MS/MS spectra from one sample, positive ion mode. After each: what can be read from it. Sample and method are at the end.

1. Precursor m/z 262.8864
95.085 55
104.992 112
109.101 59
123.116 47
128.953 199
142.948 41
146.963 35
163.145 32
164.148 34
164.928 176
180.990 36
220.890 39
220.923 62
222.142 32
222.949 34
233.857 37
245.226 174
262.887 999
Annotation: Reads as inorganic or metal-containing ion. This scan alone may not settle the call. (p = 0.78). Elutes at 1.5 min.

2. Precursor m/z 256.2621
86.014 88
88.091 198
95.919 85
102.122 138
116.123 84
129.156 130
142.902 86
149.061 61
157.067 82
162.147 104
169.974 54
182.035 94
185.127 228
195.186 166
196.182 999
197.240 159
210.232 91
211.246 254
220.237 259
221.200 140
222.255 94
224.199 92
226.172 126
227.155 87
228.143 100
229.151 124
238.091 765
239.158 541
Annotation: Tentative composition C16H34NO+. Some main peaks are unassigned, so the spectrum may be mixed. Elutes at 3.6 min.

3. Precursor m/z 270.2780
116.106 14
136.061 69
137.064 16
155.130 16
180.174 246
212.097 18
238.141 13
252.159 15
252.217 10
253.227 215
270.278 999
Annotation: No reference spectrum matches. No confident formula. Low-mass fragments fit 116.106 C6H14NO+. Elutes at 3.8 min.

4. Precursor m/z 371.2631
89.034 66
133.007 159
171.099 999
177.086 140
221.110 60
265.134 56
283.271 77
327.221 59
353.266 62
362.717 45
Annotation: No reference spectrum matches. Ranked ion formulas (unconfirmed): C18H35N4O4+ (42% of fragment height). Elutes at 3.9 min.

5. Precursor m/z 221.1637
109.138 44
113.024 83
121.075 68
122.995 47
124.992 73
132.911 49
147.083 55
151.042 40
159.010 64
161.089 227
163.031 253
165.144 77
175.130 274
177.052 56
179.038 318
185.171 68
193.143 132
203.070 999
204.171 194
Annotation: Tentative composition C13H21N2O+. This scan alone may not settle the call. Some main peaks are unassigned, so the spectrum may be mixed. Elutes at 4.6 min.

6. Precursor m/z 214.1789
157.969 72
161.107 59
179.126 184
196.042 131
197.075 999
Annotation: Tentative composition C12H24NO2+. Some main peaks are unassigned, so the spectrum may be mixed. Elutes at 5.7 min.

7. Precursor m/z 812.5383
207.838 113
605.577 108
627.554 999 C38H75O6+
725.605 114
Annotation: Tentative composition C44H79NO10P+. Elutes at 6.2 min.

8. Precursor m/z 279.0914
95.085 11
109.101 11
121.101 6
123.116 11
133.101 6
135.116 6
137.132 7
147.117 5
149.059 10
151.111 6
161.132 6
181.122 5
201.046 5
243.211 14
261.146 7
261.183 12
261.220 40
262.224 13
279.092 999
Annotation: Ion formula C18H16OP+; adduct and structure open. Elutes at 6.7 min.

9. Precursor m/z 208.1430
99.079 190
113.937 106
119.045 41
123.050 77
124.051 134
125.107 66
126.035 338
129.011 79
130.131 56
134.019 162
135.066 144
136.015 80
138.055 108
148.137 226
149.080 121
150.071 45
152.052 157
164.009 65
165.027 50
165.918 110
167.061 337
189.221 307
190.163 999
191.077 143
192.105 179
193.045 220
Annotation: Ion formula C11H18N3O+; adduct and structure open. This scan alone may not settle the call. Some main peaks are unassigned, so the spectrum may be mixed. Elutes at 8.4 min.

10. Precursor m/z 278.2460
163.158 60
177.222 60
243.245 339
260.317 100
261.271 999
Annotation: Ion formula C18H32NO+; adduct and structure open. This scan alone may not settle the call. Some main peaks are unassigned, so the spectrum may be mixed. Elutes at 9.5 min.

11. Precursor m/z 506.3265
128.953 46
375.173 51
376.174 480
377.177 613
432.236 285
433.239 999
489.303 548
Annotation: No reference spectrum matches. Ranked ion formulas (unconfirmed): C29H48NO4S+ (45% of fragment height). If C29H48NO4S+: peaks explained: 489.303 C29H45O4S+, 433.239 C25H37O4S+, 377.177 C21H29O4S+. Precursor loses NH3 to 489.303. Elutes at 9.7 min.

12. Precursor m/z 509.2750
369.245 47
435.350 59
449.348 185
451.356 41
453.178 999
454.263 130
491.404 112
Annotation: Ion formula C29H43NaO4P+; adduct and structure open. This ion alone may not settle the call. Elutes at 10.2 min.

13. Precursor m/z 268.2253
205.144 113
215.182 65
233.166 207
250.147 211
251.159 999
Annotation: Ion formula C16H30NO2+; adduct and structure open. This scan alone may not settle the call. Some main peaks are unassigned, so the spectrum may be mixed. Elutes at 10.6 min.

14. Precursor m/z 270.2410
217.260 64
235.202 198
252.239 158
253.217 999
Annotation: Tentative composition C16H32NO2+. This scan alone may not settle the call. Elutes at 11.1 min.

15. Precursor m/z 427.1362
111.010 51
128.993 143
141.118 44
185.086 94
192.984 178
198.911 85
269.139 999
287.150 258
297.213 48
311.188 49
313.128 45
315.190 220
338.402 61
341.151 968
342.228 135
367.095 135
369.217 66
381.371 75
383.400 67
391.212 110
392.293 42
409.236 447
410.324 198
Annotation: Tentative composition C23H23O8+. This scan alone may not settle the call. Some main peaks are unassigned, so the spectrum may be mixed. Elutes at 11.5 min.

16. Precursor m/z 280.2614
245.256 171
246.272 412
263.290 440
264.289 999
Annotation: Ion formula C18H34NO+; adduct and structure open. This scan alone may not settle the call. Some main peaks are unassigned, so the spectrum may be mixed. Elutes at 12.3 min.

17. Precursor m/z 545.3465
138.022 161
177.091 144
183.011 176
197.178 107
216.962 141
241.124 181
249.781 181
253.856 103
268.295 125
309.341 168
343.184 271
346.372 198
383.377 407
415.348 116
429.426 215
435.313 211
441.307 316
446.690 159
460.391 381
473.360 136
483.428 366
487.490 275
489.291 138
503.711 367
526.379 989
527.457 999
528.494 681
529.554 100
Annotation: Tentative composition C31H50N2O4P+. This ion alone may not settle the call. Some main peaks are unassigned, so the spectrum may be mixed. Elutes at 13.3 min.

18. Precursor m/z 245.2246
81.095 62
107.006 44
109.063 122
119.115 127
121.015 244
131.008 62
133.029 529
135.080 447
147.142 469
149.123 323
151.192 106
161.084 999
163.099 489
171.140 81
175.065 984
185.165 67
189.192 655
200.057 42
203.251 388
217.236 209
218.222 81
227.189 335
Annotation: Ion formula C18H29+; adduct and structure open. This scan alone may not settle the call. Some main peaks are unassigned, so the spectrum may be mixed. Elutes at 14.8 min.

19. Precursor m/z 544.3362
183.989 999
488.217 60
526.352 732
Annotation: Tentative composition C28H51NO7P+. This scan alone may not settle the call. Elutes at 15.9 min.

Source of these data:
Species: Homo sapiens
Acquired on: LTQ Orbitrap Velos
Preparation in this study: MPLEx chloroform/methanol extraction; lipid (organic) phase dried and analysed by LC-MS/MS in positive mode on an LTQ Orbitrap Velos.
Sample metadata: treatment: MERS-CoV delta35 mutant infection; material: Calu-3 2B4 cells; method: lipidomics, positive mode; time: 12 hours
Dataset: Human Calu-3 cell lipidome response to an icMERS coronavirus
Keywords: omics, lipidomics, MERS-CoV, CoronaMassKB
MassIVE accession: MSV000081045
